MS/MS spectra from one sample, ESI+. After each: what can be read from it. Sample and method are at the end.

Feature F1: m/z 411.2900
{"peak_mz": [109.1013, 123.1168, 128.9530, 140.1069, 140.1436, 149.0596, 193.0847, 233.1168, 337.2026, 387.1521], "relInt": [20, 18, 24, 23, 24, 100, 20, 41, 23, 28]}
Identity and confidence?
Best ion formula, uncertain: C27H39O3+. Retention 11.0 min.

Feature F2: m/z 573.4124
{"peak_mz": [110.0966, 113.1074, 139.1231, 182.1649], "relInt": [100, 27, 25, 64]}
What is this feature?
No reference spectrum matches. No confident formula. Small ions: 139.1231 C8H15N2+, 113.1074 C6H13N2+, 110.0966 C7H12N+. Retention 11.1 min.

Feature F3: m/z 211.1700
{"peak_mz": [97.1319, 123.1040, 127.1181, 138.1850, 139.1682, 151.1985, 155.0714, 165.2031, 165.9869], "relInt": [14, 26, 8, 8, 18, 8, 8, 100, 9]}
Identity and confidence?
The ion is C13H23O2+. This scan alone may not settle the call. Some main peaks are unassigned, so the spectrum may be mixed. Retention 11.0 min.

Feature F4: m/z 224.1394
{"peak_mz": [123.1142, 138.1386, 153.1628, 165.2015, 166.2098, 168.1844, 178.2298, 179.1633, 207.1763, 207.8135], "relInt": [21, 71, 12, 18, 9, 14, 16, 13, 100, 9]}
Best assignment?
The ion is C11H18N3O2+. This scan alone may not settle the call. Some main peaks are unassigned, so the spectrum may be mixed. Retention 10.7 min.

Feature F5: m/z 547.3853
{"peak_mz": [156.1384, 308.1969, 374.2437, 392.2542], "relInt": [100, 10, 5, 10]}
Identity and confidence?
Best ion formula, uncertain: C30H51N4O5+. Estimated probability 0.75. Retention 10.9 min.
Peaks: 156.1384 C9H18NO+; 308.1969 C16H26N3O3+; 374.2437 C21H32N3O3+; 392.2542 C21H34N3O4+

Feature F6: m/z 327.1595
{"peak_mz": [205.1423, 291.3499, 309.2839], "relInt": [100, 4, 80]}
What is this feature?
The ion is C20H23O4+. This scan alone may not settle the call. Retention 10.8 min.

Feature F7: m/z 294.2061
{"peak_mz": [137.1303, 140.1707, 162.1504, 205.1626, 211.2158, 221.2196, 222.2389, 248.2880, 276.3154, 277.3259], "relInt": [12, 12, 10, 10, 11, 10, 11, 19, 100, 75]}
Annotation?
Best ion formula, uncertain: C17H28NO3+. Some main peaks are unassigned, so the spectrum may be mixed. Retention 10.8 min.

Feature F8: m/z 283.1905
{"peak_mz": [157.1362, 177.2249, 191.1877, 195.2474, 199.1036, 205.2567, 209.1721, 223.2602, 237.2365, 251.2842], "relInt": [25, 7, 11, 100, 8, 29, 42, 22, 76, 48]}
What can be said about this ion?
Best ion formula, uncertain: C16H27O4+. This scan alone may not settle the call. Some main peaks are unassigned, so the spectrum may be mixed. Retention 11.0 min.

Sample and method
Source: Homo sapiens
Acquired on: LTQ Orbitrap Velos
Run details: method: lipidomics LC-MS/MS positive mode, HSS T3 column, LTQ Orbitrap Velos; time: 12 h; treatment: mock infection; material: primary human airway epithelial cells
Study: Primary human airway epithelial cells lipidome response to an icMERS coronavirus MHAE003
